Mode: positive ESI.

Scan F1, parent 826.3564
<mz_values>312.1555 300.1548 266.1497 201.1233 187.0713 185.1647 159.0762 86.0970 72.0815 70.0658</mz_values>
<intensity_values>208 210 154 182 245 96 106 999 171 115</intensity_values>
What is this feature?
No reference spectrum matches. No formula scored well. Fragments with one fitting formula: 159.0762 C6H11N2O3+, 86.0970 C5H12N+, 72.0815 C4H10N+, 70.0658 C4H8N+. RT 5.3 min.

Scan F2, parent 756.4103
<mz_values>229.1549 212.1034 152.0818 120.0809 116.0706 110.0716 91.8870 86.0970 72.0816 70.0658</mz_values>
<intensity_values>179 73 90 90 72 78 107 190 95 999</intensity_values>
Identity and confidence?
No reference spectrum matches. No formula scored well. Fragments with one fitting formula: 152.0818 C7H10N3O+, 120.0809 C8H10N+, 116.0706 C5H10NO2+, 110.0716 C5H8N3+, 86.0970 C5H12N+, 70.0658 C4H8N+. RT 5.8 min.

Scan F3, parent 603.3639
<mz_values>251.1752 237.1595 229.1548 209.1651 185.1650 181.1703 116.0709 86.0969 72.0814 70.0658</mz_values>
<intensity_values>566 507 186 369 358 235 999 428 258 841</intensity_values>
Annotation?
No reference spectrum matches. Tentative formulas, best first: C33H51N2O8+, score 0.36. Fragments with one fitting formula: 116.0709 C5H10NO2+, 86.0969 C5H12N+, 72.0814 C4H10N+, 70.0658 C4H8N+. RT 6.0 min.

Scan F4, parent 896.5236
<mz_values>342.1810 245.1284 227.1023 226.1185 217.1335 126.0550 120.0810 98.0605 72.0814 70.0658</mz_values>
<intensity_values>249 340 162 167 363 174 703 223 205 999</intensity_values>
<ann>"C19H24N3O3+" "C14H17N2O2+" "C10H15N2O4+" "C10H16N3O3+" "C13H17N2O+" "C6H8NO2+" "C8H10N+" "C5H8NO+" "C4H10N+" "C4H8N+"</ann>
What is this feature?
Ion formula probably C45H70N9O10+. Class: Carboxylic acids and derivatives. RT 6.0 min.

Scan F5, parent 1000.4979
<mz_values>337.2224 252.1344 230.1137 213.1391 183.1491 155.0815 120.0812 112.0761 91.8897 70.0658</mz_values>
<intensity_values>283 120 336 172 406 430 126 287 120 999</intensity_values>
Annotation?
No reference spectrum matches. No formula scored well. Fragments with one fitting formula: 155.0815 C7H11N2O2+, 120.0812 C8H10N+, 112.0761 C6H10NO+, 70.0658 C4H8N+. RT 6.2 min.

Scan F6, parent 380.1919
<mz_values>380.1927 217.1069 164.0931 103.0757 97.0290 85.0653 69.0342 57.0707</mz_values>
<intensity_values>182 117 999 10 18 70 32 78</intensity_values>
<ann>"C17H26N5O5+ (precursor)" "C10H17O5+" "C7H10N5+" "" "" "C5H9O+" "" "C4H9+"</ann>
Identity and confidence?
[M+H]+ of C17H25N5O5; a weak lead is CCCCC(=O)OC1C(O)C(CO)OC1n1cnc2c(N(C)C)ncnc21 or something close to it. Class: Purine nucleosides. RT 6.5 min.
Chance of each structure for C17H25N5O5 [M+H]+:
- CC(C)CC(=O)OCC1OC(n2cnc3c(N(C)C)ncnc32)C(O)C1O (in silico): 0.09
- CCCCC(=O)OC1C(O)C(CO)OC1n1cnc2c(N(C)C)ncnc21: 0.07
- CCCCC(=O)OC1C(O)C(O)COC1n1cnc2c(N(C)C)ncnc21: 0.04
- Cc1nc2c(ncn2C2OC(CO)C(O)C2OC(=O)CC(C)C)c(=N)n1C: 0.04
- something else: 0.76

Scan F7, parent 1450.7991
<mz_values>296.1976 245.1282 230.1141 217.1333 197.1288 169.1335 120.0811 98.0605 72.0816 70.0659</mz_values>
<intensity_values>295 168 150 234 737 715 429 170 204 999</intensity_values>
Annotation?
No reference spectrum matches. No formula scored well. Fragments with one fitting formula: 169.1335 C9H17N2O+, 120.0811 C8H10N+, 98.0605 C5H8NO+, 70.0659 C4H8N+. RT 6.6 min.

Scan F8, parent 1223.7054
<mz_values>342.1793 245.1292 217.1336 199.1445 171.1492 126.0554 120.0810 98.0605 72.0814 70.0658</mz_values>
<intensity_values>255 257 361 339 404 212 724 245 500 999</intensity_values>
<ann>"C15H20N9O+" "C14H17N2O2+" "C13H17N2O+" "C10H19N2O2+" "C9H19N2O+" "C6H8NO2+" "C8H10N+" "C5H8NO+" "C4H10N+" "C4H8N+"</ann>
Annotation?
Ion formula probably C60H95N12O15+. RT 6.8 min.

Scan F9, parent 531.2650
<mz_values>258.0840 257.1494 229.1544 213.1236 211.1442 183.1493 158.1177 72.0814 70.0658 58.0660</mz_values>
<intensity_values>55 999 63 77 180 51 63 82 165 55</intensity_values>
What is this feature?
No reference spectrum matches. No formula scored well. Fragments with one fitting formula: 158.1177 C8H16NO2+, 72.0814 C4H10N+, 70.0658 C4H8N+. RT 6.8 min.

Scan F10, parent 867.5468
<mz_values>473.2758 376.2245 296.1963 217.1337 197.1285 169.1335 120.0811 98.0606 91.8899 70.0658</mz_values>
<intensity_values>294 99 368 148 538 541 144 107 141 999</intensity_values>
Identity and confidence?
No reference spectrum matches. No formula scored well. Fragments with one fitting formula: 169.1335 C9H17N2O+, 120.0811 C8H10N+, 98.0606 C5H8NO+, 70.0658 C4H8N+. RT 6.9 min.

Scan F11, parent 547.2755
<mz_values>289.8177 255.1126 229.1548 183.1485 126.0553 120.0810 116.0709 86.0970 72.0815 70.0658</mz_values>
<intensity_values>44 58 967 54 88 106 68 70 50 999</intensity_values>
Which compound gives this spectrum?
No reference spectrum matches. Tentative formulas, best first: C27H39N4O8+, score 0.11. Fragments with one fitting formula: 126.0553 C6H8NO2+, 120.0810 C8H10N+, 116.0709 C5H10NO2+, 86.0970 C5H12N+, 70.0658 C4H8N+. RT 6.9 min.

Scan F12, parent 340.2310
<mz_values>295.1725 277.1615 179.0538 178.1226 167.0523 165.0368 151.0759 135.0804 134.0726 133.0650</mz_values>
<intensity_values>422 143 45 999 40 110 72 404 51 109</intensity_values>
<ann>"C17H27O2S+" "C17H25OS+" "" "C11H16NO+" "C9H11OS+" "C9H9OS+" "C9H11O2+" "C9H11O+" "" "C9H9O+"</ann>
What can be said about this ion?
C19H34NO2S+; most likely C19H33NO2S as [M+H]+. No structure assigned. RT 7.0 min.

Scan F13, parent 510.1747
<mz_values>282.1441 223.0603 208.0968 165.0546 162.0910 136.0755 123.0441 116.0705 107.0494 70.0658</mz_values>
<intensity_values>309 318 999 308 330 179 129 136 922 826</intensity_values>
<ann>"" "C11H11O5+" "C11H14NO3+" "C9H9O3+" "C10H12NO+" "C8H10NO+" "C7H7O2+" "C5H10NO2+" "C7H7O+" "C4H8N+"</ann>
What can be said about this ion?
C27H28NO9+; most likely C27H27NO9 as [M+H]+. No structure assigned. RT 7.0 min.

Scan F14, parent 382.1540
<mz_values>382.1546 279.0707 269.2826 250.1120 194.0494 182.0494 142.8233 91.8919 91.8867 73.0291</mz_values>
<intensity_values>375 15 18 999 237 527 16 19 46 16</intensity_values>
<ann>"C16H24N5O4S+ (precursor)" "" "" "C11H16N5S+ (piece *n1cnc2c(NCC=C(C)C)nc(SC)nc21)" "C7H8N5S+" "C6H8N5S+" "" "" "" ""</ann>
What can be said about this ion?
Likely CSc1nc(NCC=C(C)C)c2ncn(C3OC(CO)C(O)C3O)c2n1 (C16H23N5O4S, [M+H]+). Class: Purine nucleosides. RT 8.0 min.
Chance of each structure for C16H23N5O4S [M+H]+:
- CSc1nc(NCC=C(C)C)c2ncn(C3OC(CO)C(O)C3O)c2n1: 0.77
- something else: 0.23

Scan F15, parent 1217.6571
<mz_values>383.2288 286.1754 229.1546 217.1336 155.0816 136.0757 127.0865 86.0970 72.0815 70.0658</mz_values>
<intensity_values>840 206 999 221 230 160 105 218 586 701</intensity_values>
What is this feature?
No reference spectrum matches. No formula scored well. Fragments with one fitting formula: 155.0816 C7H11N2O2+, 136.0757 C8H10NO+, 127.0865 C6H11N2O+, 86.0970 C5H12N+, 72.0815 C4H10N+, 70.0658 C4H8N+. RT 8.0 min.

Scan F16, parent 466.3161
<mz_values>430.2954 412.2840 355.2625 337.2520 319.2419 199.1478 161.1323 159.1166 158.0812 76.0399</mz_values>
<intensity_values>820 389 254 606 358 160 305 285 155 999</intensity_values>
<ann>"C26H40NO4+" "C26H38NO3+" "C24H35O2+" "C24H33O+" "C24H31+" "C15H19+" "C12H17+" "C12H15+" "C7H12NO3+" "C2H6NO2+"</ann>
Identity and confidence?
[M+H]+ of C26H43NO6; best candidate, uncertain: glycohyocholic acid, CC(CCC(=O)NCC(=O)O)C1CCC2C3C(O)C(O)C4CC(O)CCC4(C)C3CCC12C. Class: Steroids and steroid derivatives. RT 8.3 min.
Chance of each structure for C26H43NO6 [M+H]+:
- glycohyocholic acid, CC(CCC(=O)NCC(=O)O)C1CCC2C3C(O)C(O)C4CC(O)CCC4(C)C3CCC12C: 0.69
- something else: 0.31

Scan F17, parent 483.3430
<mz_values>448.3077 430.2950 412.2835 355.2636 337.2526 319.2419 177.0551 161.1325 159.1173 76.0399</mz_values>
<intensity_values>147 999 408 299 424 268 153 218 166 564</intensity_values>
<ann>"C26H42NO5+" "C26H40NO4+" "C26H38NO3+" "C24H35O2+" "C24H33O+" "C24H31+" "C10H9O3+" "C12H17+" "C12H15+" "C2H6NO2+"</ann>
What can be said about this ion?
Likely glycohyocholic acid, CC(CCC(=O)NCC(=O)O)C1CCC2C3C(O)C(O)C4CC(O)CCC4(C)C3CCC12C or a close isomer (C26H43NO6, [M+NH4]+). Class: Steroids and steroid derivatives. RT 8.3 min.
Chance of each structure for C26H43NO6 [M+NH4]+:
- glycohyocholic acid, CC(CCC(=O)NCC(=O)O)C1CCC2C3C(O)C(O)C4CC(O)CCC4(C)C3CCC12C: 0.42
- CC(CCC(=O)NCC(=O)O)C1CCC2C3(O)CCC4CC(O)CCC4(C)C3CC(O)C12C: 0.06
- CC(CCC(=O)NCC(=O)O)C1CCC2C3CC(O)C4(O)CC(O)CCC4(C)C3CCC12C: 0.05
- something else: 0.47

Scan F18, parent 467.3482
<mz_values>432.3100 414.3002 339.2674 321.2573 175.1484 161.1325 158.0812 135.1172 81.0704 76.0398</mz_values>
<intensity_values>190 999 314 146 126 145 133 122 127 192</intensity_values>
<ann>"C26H42NO4+" "C26H40NO3+" "C24H35O+" "C24H33+" "C13H19+" "C12H17+" "C7H12NO3+" "C10H15+" "C6H9+" "C2H6NO2+"</ann>
What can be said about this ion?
Likely Glycoursodeoxycholic acid, CC(CCC(=O)NCC(=O)O)C1CCC2C3C(O)CC4CC(O)CCC4(C)C3CCC12C or a close isomer (C26H43NO5, [M+NH4]+). Class: Steroids and steroid derivatives. RT 8.8 min.

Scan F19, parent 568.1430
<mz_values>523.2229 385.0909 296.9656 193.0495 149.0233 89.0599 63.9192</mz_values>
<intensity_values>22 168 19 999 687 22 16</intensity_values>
<ann>"" "C20H17O8+" "" "C10H9O4+" "C8H5O3+" "" ""</ann>
Annotation?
[M+NH4]+ of C28H22O12; a weak lead is O=C(O)c1ccc(C(=O)OCCOC(=O)c2ccc(C(=O)OCCOC(=O)c3ccc(C(=O)O)cc3)cc2)cc1 or something close to it. Class: Carboxylic acids and derivatives. RT 10.4 min.
Chance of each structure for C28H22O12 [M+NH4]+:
- O=C(O)c1ccc(C(=O)OCCOC(=O)c2ccc(C(=O)OCCOC(=O)c3ccc(C(=O)O)cc3)cc2)cc1: 0.35
- O=C(O)c1ccccc1C(=O)OCCOC(=O)c1ccccc1C(=O)OCCOC(=O)c1ccccc1C(=O)O (in silico): 0.04
- something else: 0.61

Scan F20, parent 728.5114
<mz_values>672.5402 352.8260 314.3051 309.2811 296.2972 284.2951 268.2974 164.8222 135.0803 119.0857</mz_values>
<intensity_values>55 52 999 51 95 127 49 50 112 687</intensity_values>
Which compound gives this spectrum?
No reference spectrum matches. Tentative formulas, best first: C40H74NO8S+, score 0.15; C43H70NO8+, score 0.11. Fragments with one fitting formula: 135.0803 C9H11O+, 119.0857 C9H11+. RT 10.4 min.

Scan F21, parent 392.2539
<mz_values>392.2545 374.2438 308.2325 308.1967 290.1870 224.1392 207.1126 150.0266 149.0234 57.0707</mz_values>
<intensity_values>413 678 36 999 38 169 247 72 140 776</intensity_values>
<ann>"C21H34N3O4+ (precursor)" "C21H32N3O3+" "" "C16H26N3O3+" "" "C11H18N3O2+" "C11H15N2O2+" "" "C8H5O3+" "C4H9+"</ann>
Annotation?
C21H34N3O4+; most likely C21H33N3O4 as [M+H]+. No structure assigned. RT 10.8 min.
Chance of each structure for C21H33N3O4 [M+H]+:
- CC(C)(C)C(=O)Nc1cc(NC(=O)C(C)(C)C)c(O)c(NC(=O)C(C)(C)C)c1 (in silico): 0.19
- something else: 0.81

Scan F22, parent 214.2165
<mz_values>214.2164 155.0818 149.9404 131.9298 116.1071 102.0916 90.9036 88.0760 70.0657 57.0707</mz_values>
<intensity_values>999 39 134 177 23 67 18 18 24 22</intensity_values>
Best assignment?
C13H28NO+; most likely C13H27NO as [M+H]+. No structure assigned. RT 11.0 min.

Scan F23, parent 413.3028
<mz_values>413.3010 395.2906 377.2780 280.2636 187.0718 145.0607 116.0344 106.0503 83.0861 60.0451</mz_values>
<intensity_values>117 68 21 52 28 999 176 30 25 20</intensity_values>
<ann>"C22H41N2O5+ (precursor)" "C22H39N2O4+" "" "C18H34NO+" "" "C5H9N2O3+" "C4H6NO3+" "" "" ""</ann>
What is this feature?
Ion formula probably C22H41N2O5+. Another ion of the same compound would help confirm this. RT 11.1 min.

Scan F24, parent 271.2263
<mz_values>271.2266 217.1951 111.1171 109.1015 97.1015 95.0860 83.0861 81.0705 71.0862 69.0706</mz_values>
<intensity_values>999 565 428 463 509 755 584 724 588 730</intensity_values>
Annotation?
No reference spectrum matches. No formula scored well. Losses from the precursor: 3 H2O to 217.1951. Fragments with one fitting formula: 111.1171 C8H15+, 109.1015 C8H13+, 97.1015 C7H13+, 95.0860 C7H11+, 83.0861 C6H11+, 81.0705 C6H9+, 71.0862 C5H11+, 69.0706 C5H9+. RT 11.1 min.

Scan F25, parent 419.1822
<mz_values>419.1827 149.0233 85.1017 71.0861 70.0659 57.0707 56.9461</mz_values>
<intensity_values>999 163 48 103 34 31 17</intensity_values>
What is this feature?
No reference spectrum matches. No formula scored well. Fragments with one fitting formula: 85.1017 C6H13+, 71.0861 C5H11+. RT 11.2 min.

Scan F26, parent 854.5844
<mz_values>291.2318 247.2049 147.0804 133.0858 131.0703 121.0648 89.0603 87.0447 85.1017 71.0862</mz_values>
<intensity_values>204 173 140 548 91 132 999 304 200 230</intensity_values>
<ann>"C19H31O2+" "C17H27O+" "C10H11O+" "C6H13O3+" "C6H11O3+" "C8H9O+" "C4H9O2+" "C4H7O2+" "C6H13+" "C5H11+"</ann>
Best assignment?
[M+NH4]+ of C43H80O15; a weak lead is CCCCCCCCCc1ccc(OCCOCCOCCOCCOCCOCCOCCOCCOCCOCCOCCOCCOCCOCCO)cc1 or something close to it. RT 11.3 min.
Chance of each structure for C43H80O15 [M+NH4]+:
- CCCCCCCCCc1ccc(OCCOCCOCCOCCOCCOCCOCCOCCOCCOCCOCCOCCOCCOCCO)cc1: 0.33
- CCC(C)CCC(CC)c1ccc(OCCOCCOCCOCCOCCOCCOCCOCCOCCOCCOCCOCCOCCOCCO)cc1: 0.06
- CCCCCCC(C)(C)c1ccc(OCCOCCOCCOCCOCCOCCOCCOCCOCCOCCOCCOCCOCCOCCO)cc1: 0.04
- something else: 0.57

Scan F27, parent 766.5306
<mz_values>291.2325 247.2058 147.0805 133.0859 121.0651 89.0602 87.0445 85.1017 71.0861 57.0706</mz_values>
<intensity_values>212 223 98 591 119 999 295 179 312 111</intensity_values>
<ann>"C19H31O2+" "C17H27O+" "C10H11O+" "C6H13O3+" "C8H9O+" "C4H9O2+" "C4H7O2+" "C6H13+" "C5H11+" "C4H9+"</ann>
Annotation?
[M+NH4]+ of C39H72O13; a weak lead is CCCCCCCCCc1ccc(OCCOCCOCCOCCOCCOCCOCCOCCOCCOCCOCCOCCO)cc1 or something close to it. RT 11.3 min.
Chance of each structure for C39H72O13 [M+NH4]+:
- CCCCCCCCCc1ccc(OCCOCCOCCOCCOCCOCCOCCOCCOCCOCCOCCOCCO)cc1: 0.34
- CCCCCCC(C)(C)c1ccc(OCCOCCOCCOCCOCCOCCOCCOCCOCCOCCOCCOCCO)cc1: 0.10
- CCC(C)CCC(CC)c1ccc(OCCOCCOCCOCCOCCOCCOCCOCCOCCOCCOCCOCCO)cc1: 0.06
- CCCCC(CCCC)c1ccc(OCCOCCOCCOCCOCCOCCOCCOCCOCCOCCOCCOCCO)cc1: 0.03
- something else: 0.47

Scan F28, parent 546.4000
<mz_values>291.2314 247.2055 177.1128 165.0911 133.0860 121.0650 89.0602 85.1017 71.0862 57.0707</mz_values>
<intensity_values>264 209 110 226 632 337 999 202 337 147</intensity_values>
<ann>"C19H31O2+" "C17H27O+" "" "C10H13O2+" "" "C8H9O+" "" "C6H13+" "C5H11+" "C4H9+"</ann>
What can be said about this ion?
[M+NH4]+ of C29H52O8; a weak lead is CCCCCCCCCc1ccc(OCCOCCOCCOCCOCCOCCOCCO)cc1 or something close to it. Class: Benzene and substituted derivatives. RT 11.4 min.
Chance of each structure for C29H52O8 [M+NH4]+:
- CCCCCCCCCc1ccc(OCCOCCOCCOCCOCCOCCOCCO)cc1: 0.22
- CCCCCCC(C)(C)c1ccc(OCCOCCOCCOCCOCCOCCOCCO)cc1: 0.18
- something else: 0.60

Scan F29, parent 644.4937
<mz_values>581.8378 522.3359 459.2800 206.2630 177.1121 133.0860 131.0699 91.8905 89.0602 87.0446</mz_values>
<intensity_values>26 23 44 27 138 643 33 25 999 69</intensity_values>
<ann>"" "" "C20H43O11+" "" "C8H17O4+" "C6H13O3+" "" "" "C4H9O2+" "C4H7O2+"</ann>
Which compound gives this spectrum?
C32H70NO11+; most likely C32H66O11 as [M+NH4]+. No structure assigned. Class: Organooxygen compounds. RT 11.4 min.
Chance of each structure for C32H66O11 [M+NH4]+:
- CCCCCCCCCCCCOCCOCCOCCOCCOCCOCCOCCOCCOCCOCCO: 0.37
- CC(C)CC(C)CC(CC(C)C)OCCOCCOCCOCCOCCOCCOCCOCCOCCOCCO: 0.06
- CCCCCCCCCCC(C)OCCOCCOCCOCCOCCOCCOCCOCCOCCOCCO (in silico): 0.04
- something else: 0.53

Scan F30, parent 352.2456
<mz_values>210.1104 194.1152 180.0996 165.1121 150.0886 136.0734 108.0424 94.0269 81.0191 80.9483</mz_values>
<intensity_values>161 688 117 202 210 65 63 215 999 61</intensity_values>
<ann>"C9H17NNaO3+" "C9H17NNaO2+" "C8H15NNaO2+" "C7H17O4+" "C7H13NNaO+" "C6H11NNaO+" "C4H7NNaO+" "C3H5NNaO+" "CH5O4+" ""</ann>
What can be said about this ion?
C18H35NNaO4+; most likely C18H35NO4 as [M+Na]+. No structure assigned. RT 11.5 min.
Chance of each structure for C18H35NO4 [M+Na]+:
- CCCCCCCCC1OOC(CCCCCCCC(N)=O)O1 (in silico): 0.19
- something else: 0.81

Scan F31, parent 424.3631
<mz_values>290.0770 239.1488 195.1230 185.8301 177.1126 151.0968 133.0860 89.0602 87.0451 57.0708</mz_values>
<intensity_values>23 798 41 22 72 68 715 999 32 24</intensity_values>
<ann>"" "C10H23O6+" "C8H19O5+" "" "" "C6H15O4+" "" "" "" ""</ann>
Which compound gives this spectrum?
Likely Laureth-5, CCCCCCCCCCCCOCCOCCOCCOCCOCCO or a close isomer (C22H46O6, [M+NH4]+). Class: Organooxygen compounds. RT 11.5 min.
Chance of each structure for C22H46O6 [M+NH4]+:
- Laureth-5, CCCCCCCCCCCCOCCOCCOCCOCCOCCO: 0.49
- CCCCCCCCCCC(C)OCCOCCOCCOCCOCCO: 0.17
- CCCCCCCCCC(CC)OCCOCCOCCOCCOCCO: 0.09
- CCCCCCCC(CCCC)OCCOCCOCCOCCOCCO: 0.04
- something else: 0.21

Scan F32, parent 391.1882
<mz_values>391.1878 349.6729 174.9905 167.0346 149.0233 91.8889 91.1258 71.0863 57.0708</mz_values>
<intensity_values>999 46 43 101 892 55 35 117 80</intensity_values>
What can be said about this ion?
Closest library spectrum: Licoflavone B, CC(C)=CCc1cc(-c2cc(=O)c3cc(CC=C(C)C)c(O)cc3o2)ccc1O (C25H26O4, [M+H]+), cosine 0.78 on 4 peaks; too weak to name it. No formula scored well. Fragments with one fitting formula: 71.0863 C5H11+. RT 11.6 min.

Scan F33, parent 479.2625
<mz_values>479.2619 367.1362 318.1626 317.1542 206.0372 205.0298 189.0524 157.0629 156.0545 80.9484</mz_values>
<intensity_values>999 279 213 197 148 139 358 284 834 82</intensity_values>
<ann>"C25H44NaO3S2+ (precursor)" "C17H28NaO3S2+" "C17H27NaO2S+•" "C17H26NaO2S+" "" "C9H10NaO2S+" "C9H10NaO3+" "C9H10NaO+" "" ""</ann>
Identity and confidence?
Ion formula probably C25H44NaO3S2+. RT 11.6 min.

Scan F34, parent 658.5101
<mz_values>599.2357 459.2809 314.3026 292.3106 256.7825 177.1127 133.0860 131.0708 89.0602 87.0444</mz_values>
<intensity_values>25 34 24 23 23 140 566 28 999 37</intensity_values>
<ann>"" "" "" "" "" "C8H17O4+" "C6H13O3+" "" "C4H9O2+" ""</ann>
Best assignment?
C33H72NO11+; most likely C33H68O11 as [M+NH4]+. No structure assigned. Class: Organooxygen compounds. RT 11.6 min.
Chance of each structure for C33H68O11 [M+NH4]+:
- C13-Alcohol-10-ethoxylate, CCCCCCCCCCCCCOCCOCCOCCOCCOCCOCCOCCOCCOCCOCCO: 0.23
- CCCCCCCCCCCC(C)OCCOCCOCCOCCOCCOCCOCCOCCOCCOCCO: 0.20
- CC(C)CCCCCCCCCCOCCOCCOCCOCCOCCOCCOCCOCCOCCOCCO: 0.05
- something else: 0.52

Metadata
The study covers: Bacteroides thetaiotaomicron VPI-5482, Bacteroides vulgatus ATCC 8482, Akkermansia muciniphila ATCC BAA-835
Instrument: Q Exactive
Method: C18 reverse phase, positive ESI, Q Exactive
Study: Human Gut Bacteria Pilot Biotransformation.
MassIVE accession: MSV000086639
